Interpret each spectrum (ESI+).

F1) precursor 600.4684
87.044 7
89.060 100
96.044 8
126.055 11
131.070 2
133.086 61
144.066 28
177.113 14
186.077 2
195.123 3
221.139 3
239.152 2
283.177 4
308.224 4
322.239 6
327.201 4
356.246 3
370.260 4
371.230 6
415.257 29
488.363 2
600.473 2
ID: Best ion formula, uncertain: C30H66NO10+. Observed at 591 s.
Peak assignments: 600.473 C30H66NO10+ (precursor); 322.239 C19H32NO3+; 177.113 C8H17O4+; 133.086 C6H13O3+; 89.060 C4H9O2+; 87.044 C4H7O2+

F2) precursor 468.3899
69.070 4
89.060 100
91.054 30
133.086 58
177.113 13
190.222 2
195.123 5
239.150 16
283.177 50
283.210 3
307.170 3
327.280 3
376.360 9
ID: C24H54NO7+; most likely C24H50O7 as [M+NH4]+. No structure assigned. Observed at 595 s.
Structure candidates for C24H50O7 [M+NH4]+, most likely first: Hexaethylene glycol monododecyl ether, CCCCCCCCCCCCOCCOCCOCCOCCOCCOCCO, p=0.38; CCCCCCCCCCC(C)OCCOCCOCCOCCOCCOCCO (in silico), p=0.05; none of these, p=0.57
Peak assignments: 239.150 C10H23O6+; 195.123 C8H19O5+; 91.054 C7H7+; 69.070 C5H9+

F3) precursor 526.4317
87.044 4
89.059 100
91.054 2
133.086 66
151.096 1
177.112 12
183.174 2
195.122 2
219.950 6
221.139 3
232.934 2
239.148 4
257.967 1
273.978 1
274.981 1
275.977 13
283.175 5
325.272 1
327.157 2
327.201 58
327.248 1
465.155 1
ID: C27H60NO8+; most likely C27H56O8 as [M+NH4]+. No structure assigned. Observed at 596 s.
Structure candidates for C27H56O8 [M+NH4]+, most likely first: CCCCCCCCCCCCCOCCOCCOCCOCCOCCOCCOCCO, p=0.18; CCCCCCCCCCCC(C)OCCOCCOCCOCCOCCOCCOCCO (in silico), p=0.06; none of these, p=0.76
Peak assignments: 327.201 C14H31O8+; 283.175 C12H27O7+; 87.044 C4H7O2+

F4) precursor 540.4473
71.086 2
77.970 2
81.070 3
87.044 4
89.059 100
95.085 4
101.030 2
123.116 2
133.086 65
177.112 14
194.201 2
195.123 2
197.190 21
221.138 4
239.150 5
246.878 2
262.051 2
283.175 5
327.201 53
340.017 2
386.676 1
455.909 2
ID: [M+NH4]+ of C28H58O8; a weak lead is CCCCCCCCCCCCCCOCCOCCOCCOCCOCCOCCOCCO or something close to it. Observed at 597 s.
Structure candidates for C28H58O8 [M+NH4]+, most likely first: CCCCCCCCCCCCCCOCCOCCOCCOCCOCCOCCOCCO, p=0.59; none of these, p=0.41
Peak assignments: 327.201 C14H31O8+; 283.175 C12H27O7+; 239.150 C10H23O6+; 197.190 C13H25O+

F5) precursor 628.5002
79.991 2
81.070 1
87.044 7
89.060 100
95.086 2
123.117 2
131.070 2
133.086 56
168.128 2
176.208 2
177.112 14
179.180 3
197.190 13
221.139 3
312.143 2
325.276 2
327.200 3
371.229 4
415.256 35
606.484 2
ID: [M+NH4]+ of C32H66O10; a weak lead is CCCCCCCCCCCCCCOCCOCCOCCOCCOCCOCCOCCOCCOCCO or something close to it. Observed at 597 s.
Structure candidates for C32H66O10 [M+NH4]+, most likely first: CCCCCCCCCCCCCCOCCOCCOCCOCCOCCOCCOCCOCCOCCO, p=0.64; none of these, p=0.36
Peak assignments: 371.229 C16H35O9+; 197.190 C13H25O+; 177.112 C8H17O4+; 133.086 C6H13O3+; 89.060 C4H9O2+; 87.044 C4H7O2+

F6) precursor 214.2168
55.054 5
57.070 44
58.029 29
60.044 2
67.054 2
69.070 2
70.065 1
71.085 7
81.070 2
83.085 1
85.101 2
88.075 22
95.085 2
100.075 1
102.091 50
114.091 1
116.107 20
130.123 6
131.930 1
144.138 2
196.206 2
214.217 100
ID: [M+H]+ of C13H27NO; a weak lead is N-methyldodecanamide, CCCCCCCCCCCC(=O)NC or something close to it. Observed at 601 s.
Structure candidates for C13H27NO [M+H]+, most likely first: N-methyldodecanamide, CCCCCCCCCCCC(=O)NC, p=0.54; Tridecanamide, CCCCCCCCCCCCC(N)=O, p=0.09; none of these, p=0.37
Peak assignments: 214.217 C13H28NO+ (precursor); 130.123 C7H16NO+ loss of C6H12; 116.107 C6H14NO+ loss of C7H14; 102.091 C5H12NO+; 95.085 C7H11+; 88.075 C4H10NO+; 81.070 C6H9+; 71.085 C5H11+; 60.044 C2H6NO+; 58.029 C2H4NO+; 57.070 C4H9+; 55.054 C4H7+

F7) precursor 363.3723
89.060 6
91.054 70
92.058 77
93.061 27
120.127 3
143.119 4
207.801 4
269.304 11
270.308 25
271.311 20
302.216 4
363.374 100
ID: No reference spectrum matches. Formula: undetermined. Small ions: 91.054 C7H7+, 89.060 C4H9O2+. Observed at 602 s.

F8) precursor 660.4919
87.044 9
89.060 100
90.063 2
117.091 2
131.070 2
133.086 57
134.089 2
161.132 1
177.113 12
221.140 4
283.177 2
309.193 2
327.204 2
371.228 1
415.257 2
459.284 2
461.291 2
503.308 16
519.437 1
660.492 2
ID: [M+NH4]+ of C32H66O12; a weak lead is CCCCCCCCCCOCCOCCOCCOCCOCCOCCOCCOCCOCCOCCOCCO or something close to it. Likely class: Organooxygen compounds. Observed at 604 s.
Structure candidates for C32H66O12 [M+NH4]+, most likely first: CCCCCCCCCCOCCOCCOCCOCCOCCOCCOCCOCCOCCOCCOCCO, p=0.42; none of these, p=0.58
Peak assignments: 660.492 C32H70NO12+ (precursor); 177.113 C8H17O4+; 133.086 C6H13O3+; 89.060 C4H9O2+; 87.044 C4H7O2+

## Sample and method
Source: Burkholderia
MS platform: Orbitrap ID-X
Preparation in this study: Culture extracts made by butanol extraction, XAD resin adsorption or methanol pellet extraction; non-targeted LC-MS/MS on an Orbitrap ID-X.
Genotype: empty vector control
Method: Orbitrap ID-X LC-MS/MS
Extract: butanol
Dataset: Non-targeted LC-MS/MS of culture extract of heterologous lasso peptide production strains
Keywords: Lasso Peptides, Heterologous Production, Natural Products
